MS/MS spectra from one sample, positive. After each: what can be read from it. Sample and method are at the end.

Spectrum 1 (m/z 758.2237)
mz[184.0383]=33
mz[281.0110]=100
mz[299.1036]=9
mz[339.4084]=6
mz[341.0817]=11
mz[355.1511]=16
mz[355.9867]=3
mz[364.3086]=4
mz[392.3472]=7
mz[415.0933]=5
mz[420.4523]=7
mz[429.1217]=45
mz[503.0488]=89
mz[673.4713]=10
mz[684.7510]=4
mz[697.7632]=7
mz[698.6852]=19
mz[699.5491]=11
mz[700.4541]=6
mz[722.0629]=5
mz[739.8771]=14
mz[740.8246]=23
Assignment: Reads as siloxane background ion. A better scan would help confirm this. Observed at 4997 s.

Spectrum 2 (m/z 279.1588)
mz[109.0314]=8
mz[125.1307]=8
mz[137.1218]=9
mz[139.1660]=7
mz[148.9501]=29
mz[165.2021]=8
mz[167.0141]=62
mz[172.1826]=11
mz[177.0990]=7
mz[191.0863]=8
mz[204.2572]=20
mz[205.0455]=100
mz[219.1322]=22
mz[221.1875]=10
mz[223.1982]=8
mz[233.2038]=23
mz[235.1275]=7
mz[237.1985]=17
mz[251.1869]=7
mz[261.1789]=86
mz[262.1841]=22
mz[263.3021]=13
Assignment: The ion is C16H23O4+. A better scan would help confirm this. Much of the strong signal is not assigned to this ion. Observed at 4969 s.

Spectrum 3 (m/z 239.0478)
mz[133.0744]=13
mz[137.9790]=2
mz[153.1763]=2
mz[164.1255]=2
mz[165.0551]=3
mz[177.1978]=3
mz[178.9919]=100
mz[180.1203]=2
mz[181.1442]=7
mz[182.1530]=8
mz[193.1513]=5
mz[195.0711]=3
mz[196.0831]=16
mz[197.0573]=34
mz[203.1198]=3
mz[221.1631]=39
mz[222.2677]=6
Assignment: Reads as inorganic or metal-containing ion. A better scan would help confirm this. Observed at 5006 s.

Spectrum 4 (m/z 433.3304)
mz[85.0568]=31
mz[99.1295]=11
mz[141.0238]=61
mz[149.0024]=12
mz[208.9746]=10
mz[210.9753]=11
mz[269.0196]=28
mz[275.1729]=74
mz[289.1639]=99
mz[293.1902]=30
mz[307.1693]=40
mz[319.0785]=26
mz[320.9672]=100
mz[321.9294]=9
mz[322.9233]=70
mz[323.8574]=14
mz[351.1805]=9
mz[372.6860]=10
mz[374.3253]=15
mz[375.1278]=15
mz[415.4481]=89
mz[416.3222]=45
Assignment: Ion formula probably C27H45O4+. A better scan would help confirm this. Much of the strong signal is not assigned to this ion. Observed at 4980 s.

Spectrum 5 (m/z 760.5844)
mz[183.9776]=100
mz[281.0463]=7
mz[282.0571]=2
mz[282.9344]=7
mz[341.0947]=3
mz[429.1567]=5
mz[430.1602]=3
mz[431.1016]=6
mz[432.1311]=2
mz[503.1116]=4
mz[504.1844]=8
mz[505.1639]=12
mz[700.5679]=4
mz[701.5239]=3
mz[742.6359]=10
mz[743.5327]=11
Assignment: Tentatively the lipid PC 34:1 (C42H83NO8P, [M]+). Observed at 4978 s.

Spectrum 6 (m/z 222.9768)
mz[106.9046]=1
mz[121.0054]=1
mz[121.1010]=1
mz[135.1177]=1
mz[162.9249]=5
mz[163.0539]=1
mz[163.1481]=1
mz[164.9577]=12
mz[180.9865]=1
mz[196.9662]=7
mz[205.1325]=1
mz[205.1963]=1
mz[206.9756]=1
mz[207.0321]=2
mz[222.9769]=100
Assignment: Reads as inorganic or metal-containing ion. Observed at 4961 s.

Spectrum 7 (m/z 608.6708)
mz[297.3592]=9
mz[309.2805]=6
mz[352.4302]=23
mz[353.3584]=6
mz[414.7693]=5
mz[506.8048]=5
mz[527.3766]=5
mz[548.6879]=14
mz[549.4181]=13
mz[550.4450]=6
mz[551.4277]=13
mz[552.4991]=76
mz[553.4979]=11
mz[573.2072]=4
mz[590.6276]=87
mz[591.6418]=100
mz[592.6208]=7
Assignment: Ion formula probably C41H86NO+. Observed at 4998 s.

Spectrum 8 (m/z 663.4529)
mz[439.2025]=14 "C26H32O4P+"
mz[495.2654]=100 "C30H40O4P+"
mz[551.3281]=74 "C34H48O4P+"
mz[607.3904]=21 "C38H56O4P+"
Assignment: Tentatively Tris(2,4-di-tert-butylphenyl)phosphate, CC(C)(C)c1ccc(OP(=O)(Oc2ccc(C(C)(C)C)cc2C(C)(C)C)Oc2ccc(C(C)(C)C)cc2C(C)(C)C)c(C(C)(C)C)c1 (C42H63O4P, [M+H]+). Likely class: Organic phosphoric acids and derivatives. Observed at 4958 s.
Candidates for C42H63O4P [M+H]+, with the chance of each: Tris(2,4-di-tert-butylphenyl)phosphate, CC(C)(C)c1ccc(OP(=O)(Oc2ccc(C(C)(C)C)cc2C(C)(C)C)Oc2ccc(C(C)(C)C)cc2C(C)(C)C)c(C(C)(C)C)c1, p=54%; tris(3,5-ditert-butylphenyl) phosphate, CC(C)(C)c1cc(OP(=O)(Oc2cc(C(C)(C)C)cc(C(C)(C)C)c2)Oc2cc(C(C)(C)C)cc(C(C)(C)C)c2)cc(C(C)(C)C)c1, p=4%; something else, p=42%

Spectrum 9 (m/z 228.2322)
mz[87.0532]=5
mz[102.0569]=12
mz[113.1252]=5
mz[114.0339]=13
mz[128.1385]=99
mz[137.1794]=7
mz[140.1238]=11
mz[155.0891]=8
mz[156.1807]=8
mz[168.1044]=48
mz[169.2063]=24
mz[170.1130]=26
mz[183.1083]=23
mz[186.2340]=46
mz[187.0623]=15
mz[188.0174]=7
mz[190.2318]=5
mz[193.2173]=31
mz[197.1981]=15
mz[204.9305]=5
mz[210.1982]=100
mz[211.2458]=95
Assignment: Ion formula probably C14H30NO+. Observed at 4995 s.

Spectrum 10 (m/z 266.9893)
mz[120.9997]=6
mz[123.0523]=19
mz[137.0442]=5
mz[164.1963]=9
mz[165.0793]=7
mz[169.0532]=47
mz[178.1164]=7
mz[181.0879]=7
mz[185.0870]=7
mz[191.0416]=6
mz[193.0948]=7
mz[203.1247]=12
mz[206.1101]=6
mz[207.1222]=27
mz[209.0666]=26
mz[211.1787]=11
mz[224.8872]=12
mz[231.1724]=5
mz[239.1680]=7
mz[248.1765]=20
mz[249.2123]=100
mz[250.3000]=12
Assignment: Reads as inorganic or metal-containing ion. A better scan would help confirm this. Observed at 5019 s.

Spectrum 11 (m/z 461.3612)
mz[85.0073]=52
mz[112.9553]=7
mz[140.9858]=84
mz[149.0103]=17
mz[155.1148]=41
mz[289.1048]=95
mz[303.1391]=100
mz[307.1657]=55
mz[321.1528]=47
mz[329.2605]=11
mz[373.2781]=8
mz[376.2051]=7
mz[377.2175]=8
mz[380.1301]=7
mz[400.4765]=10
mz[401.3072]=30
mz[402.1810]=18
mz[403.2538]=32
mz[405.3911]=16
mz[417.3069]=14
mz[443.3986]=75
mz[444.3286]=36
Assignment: Ion formula probably C29H49O4+. A better scan would help confirm this. Much of the strong signal is not assigned to this ion. Observed at 4987 s.

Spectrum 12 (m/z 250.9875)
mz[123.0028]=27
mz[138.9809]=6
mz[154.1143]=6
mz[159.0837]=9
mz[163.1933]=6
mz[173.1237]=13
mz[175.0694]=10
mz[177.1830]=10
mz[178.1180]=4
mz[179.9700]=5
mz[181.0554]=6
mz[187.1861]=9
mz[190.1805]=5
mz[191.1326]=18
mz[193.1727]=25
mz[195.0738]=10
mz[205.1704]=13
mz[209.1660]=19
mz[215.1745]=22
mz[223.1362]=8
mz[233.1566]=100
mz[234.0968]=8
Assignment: Reads as inorganic or metal-containing ion. A better scan would help confirm this. Observed at 4970 s.

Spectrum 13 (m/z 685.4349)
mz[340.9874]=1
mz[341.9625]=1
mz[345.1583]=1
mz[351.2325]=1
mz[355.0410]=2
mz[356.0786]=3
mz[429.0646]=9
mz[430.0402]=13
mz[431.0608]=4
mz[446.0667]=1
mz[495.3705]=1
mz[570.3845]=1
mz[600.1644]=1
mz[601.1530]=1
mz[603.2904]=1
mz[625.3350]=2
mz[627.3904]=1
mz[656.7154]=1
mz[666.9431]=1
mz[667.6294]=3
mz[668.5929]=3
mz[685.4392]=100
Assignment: The ion is C42H63NaO4P+. Another ion of the same compound would help confirm this. Observed at 4972 s.

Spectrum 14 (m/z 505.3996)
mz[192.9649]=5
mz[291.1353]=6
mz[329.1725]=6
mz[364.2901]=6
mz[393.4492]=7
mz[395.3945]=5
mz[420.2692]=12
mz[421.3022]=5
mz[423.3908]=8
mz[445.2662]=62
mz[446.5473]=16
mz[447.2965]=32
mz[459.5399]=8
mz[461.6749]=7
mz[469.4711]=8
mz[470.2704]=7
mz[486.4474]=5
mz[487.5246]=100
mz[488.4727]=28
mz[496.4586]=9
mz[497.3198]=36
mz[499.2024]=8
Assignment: Ion formula probably C30H53N2O4+. A better scan would help confirm this. Much of the strong signal is not assigned to this ion. Observed at 5002 s.

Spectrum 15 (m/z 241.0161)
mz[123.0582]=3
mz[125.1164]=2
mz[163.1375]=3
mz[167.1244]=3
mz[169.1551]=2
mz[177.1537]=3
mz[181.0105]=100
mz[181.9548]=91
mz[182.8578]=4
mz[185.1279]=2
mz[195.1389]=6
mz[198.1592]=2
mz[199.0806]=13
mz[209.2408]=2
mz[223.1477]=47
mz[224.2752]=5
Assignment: Reads as inorganic or metal-containing ion. A better scan would help confirm this. Observed at 4971 s.

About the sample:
Sample origin: Homo sapiens
MS platform: LTQ Orbitrap Velos
Sample metadata: treatment: icMERS-CoV infection; method: lipidomics, positive mode; material: Calu-3 2B4 cells; time: 7 hours
Title: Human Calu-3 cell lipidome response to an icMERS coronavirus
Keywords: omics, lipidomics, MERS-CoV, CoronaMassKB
